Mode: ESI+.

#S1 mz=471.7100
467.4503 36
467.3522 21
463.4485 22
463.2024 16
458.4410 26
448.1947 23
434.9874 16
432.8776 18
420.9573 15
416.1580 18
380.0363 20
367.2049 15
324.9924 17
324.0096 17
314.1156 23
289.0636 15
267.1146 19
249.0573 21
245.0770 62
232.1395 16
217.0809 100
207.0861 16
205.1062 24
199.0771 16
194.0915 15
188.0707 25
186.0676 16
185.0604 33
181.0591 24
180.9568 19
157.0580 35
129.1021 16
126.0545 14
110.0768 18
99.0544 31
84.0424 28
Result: By mass alone: 129.1021 C6H13N2O+, 126.0545 C6H8NO2+. tR 115 s.

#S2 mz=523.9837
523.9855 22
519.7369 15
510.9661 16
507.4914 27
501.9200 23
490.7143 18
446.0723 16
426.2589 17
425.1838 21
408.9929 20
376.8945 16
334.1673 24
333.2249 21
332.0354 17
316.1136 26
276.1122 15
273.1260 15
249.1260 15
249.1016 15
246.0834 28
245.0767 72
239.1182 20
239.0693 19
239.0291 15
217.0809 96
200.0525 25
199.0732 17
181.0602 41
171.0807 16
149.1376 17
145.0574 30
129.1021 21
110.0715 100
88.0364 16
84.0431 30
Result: By mass alone: 129.1021 C6H13N2O+, 110.0715 C5H8N3+. Commonly read as 110.0715 (histidine immonium), though other structures fit. tR 119 s.

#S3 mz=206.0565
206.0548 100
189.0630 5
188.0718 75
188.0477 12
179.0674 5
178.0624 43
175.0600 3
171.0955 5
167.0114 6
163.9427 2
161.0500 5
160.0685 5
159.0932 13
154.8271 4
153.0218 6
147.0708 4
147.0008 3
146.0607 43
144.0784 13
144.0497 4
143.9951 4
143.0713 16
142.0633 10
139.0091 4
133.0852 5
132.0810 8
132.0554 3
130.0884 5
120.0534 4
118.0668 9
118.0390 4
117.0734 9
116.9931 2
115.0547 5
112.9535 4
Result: Losses from the precursor: CO to 178.0624. By mass alone: 115.0547 C9H7+. tR 143 s.

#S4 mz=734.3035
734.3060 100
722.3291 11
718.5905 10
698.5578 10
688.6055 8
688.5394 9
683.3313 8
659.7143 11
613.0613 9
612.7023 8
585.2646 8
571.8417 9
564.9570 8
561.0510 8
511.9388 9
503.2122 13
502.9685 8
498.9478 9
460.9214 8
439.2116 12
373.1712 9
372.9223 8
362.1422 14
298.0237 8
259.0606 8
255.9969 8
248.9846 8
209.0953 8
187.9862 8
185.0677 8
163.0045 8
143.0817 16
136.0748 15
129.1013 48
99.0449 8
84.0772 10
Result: Tentative formulas, best first: C38H48N5O6S2+ (46% of fragment height). By mass alone: 143.0817 C6H11N2O2+. tR 145 s.

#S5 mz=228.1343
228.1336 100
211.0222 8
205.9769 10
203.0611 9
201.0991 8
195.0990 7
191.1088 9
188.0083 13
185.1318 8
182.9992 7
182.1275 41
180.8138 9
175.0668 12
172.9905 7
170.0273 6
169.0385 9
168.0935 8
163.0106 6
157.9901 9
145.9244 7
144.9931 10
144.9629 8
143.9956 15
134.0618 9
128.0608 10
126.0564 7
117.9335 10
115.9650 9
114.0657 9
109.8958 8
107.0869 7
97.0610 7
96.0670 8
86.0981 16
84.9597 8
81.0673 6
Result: Best ion formula, uncertain: C10H18N3O3+. This spectrum alone may not be enough to confirm it. tR 146 s.

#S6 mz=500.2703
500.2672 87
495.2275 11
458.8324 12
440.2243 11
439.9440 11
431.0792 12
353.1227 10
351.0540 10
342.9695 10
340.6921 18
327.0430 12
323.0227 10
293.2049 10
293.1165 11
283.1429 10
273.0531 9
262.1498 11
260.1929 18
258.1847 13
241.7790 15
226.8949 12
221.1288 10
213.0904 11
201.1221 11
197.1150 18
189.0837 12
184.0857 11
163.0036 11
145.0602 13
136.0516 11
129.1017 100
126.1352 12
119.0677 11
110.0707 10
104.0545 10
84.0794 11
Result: By mass alone: 145.0602 C5H9N2O3+, 129.1017 C6H13N2O+, 110.0707 C5H8N3+. tR 150 s.

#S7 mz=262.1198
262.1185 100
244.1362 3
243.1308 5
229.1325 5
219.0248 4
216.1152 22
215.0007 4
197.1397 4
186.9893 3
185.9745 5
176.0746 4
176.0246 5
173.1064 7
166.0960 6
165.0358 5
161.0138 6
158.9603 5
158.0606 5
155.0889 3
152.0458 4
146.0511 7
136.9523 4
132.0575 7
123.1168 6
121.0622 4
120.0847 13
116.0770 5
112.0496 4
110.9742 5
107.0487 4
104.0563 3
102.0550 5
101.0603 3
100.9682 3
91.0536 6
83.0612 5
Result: Losses from the precursor: CH2O2 to 216.1152. By mass alone: 152.0458 C6H6N3O2+, 123.1168 C9H15+, 107.0487 C7H7O+, 102.0550 C4H8NO2+. tR 159 s.

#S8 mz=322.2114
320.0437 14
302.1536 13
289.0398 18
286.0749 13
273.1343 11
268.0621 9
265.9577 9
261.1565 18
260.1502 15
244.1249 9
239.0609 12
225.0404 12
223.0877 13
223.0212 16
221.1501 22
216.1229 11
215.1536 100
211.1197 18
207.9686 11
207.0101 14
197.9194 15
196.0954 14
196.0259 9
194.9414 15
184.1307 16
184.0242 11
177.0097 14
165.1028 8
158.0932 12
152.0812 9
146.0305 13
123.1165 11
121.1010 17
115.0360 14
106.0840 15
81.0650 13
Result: By mass alone: 165.1028 C9H13N2O+, 123.1165 C9H15+, 121.1010 C9H13+. tR 183 s.

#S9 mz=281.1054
281.1050 39 precursor
279.0958 9
258.1691 8
245.1601 5
239.0855 5
230.9958 5
228.9767 6
225.0283 9
224.0281 19
223.0345 10
222.0320 67 C11H9ClNO2+ (C3H9N lost)
221.0153 5
216.9717 5
216.1008 5
215.1366 5
202.1049 11
197.0376 6
182.0186 25
180.0212 100 C9H7ClNO+
179.9961 5
178.0220 5
176.0263 9 C10H7ClN+
167.1469 4
165.1626 7
156.1045 6
154.0272 5
152.0248 9
150.9500 6
143.0737 11 C10H9N+•
141.0480 5
118.0572 5
117.0598 5
90.9475 6
89.0554 5
86.0970 9 C5H12N+
85.1037 5
Result: Best ion formula, uncertain: C14H18ClN2O2+. tR 185 s.

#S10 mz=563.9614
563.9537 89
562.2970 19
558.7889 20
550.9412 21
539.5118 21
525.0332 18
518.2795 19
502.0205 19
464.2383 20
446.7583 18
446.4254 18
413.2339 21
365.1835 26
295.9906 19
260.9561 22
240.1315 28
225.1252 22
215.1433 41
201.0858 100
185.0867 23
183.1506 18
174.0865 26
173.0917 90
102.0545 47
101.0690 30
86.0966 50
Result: By mass alone: 173.0917 C7H13N2O3+, 102.0545 C4H8NO2+, 86.0966 C5H12N+. Commonly read as 86.0966 (leucine or isoleucine immonium), though other structures fit. tR 214 s.

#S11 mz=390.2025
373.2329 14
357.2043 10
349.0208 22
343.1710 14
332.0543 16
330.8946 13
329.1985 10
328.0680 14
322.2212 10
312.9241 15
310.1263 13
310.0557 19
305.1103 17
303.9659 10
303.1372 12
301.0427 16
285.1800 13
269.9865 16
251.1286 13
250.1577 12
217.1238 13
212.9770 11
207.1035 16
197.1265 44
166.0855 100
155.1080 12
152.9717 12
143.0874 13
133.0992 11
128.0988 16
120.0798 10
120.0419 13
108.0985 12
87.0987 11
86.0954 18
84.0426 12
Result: Ion C20H28N3O5+, likely [M+H]+ of C20H27N3O5; structure open. Some main peaks are unassigned, so the spectrum may be mixed. tR 236 s.

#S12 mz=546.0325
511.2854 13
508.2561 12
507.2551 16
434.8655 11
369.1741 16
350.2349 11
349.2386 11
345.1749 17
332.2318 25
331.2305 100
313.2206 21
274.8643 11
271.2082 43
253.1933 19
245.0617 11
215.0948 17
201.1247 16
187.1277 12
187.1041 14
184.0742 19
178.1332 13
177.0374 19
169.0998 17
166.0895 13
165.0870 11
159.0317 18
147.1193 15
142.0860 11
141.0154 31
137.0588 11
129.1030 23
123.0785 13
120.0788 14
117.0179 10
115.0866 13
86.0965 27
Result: By mass alone: 142.0860 C7H12NO2+, 115.0866 C5H11N2O+, 86.0965 C5H12N+. tR 258 s.

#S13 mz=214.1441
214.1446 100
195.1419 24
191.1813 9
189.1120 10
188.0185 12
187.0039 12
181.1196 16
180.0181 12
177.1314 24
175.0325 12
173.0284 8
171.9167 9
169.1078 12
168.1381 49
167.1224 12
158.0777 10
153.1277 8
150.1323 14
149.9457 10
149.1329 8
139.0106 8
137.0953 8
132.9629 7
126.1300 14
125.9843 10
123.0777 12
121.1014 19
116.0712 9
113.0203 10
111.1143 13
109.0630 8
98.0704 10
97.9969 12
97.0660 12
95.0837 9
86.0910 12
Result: Best ion formula, uncertain: C11H20NO3+. Some main peaks are unassigned, so the spectrum may be mixed. tR 272 s.

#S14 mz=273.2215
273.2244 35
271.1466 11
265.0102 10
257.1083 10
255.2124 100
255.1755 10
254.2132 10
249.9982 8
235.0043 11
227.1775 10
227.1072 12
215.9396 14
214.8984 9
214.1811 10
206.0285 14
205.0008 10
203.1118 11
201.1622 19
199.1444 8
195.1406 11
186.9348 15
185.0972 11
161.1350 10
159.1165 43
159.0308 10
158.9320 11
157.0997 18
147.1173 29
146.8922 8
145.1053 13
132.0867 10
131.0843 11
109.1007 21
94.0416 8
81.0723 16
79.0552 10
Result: The ion is C19H29O+. tR 280 s.

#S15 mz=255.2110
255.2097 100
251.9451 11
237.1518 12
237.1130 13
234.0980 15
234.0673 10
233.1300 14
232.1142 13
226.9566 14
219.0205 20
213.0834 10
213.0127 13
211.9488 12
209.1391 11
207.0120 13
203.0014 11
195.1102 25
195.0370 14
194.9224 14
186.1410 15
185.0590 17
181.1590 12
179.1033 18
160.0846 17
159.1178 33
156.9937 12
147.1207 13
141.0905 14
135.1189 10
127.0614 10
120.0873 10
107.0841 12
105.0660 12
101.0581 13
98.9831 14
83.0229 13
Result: Best ion formula, uncertain: C19H27+. This scan alone may not settle the call. Some main peaks are unassigned, so the spectrum may be mixed. tR 282 s.

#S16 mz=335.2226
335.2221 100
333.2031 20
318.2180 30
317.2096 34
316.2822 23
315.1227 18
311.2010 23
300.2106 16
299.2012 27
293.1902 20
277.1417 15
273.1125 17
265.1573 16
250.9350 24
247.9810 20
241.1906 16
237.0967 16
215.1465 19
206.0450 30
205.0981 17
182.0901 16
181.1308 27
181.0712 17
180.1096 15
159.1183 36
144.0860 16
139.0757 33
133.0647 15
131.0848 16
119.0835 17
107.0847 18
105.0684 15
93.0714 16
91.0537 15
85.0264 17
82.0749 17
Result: Best ion formula, uncertain: C20H31O4+. Some main peaks are unassigned, so the spectrum may be mixed. tR 308 s.

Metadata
Sample origin: Homo sapiens
Instrument: maXis 4G
Preparation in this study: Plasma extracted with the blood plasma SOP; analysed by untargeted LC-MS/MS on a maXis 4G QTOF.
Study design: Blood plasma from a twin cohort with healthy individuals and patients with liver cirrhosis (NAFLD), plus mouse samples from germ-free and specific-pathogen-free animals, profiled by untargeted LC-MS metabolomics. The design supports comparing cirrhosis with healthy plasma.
Clinical group: healthy
Material: blood plasma
Title: Nobel twin study blood plasma
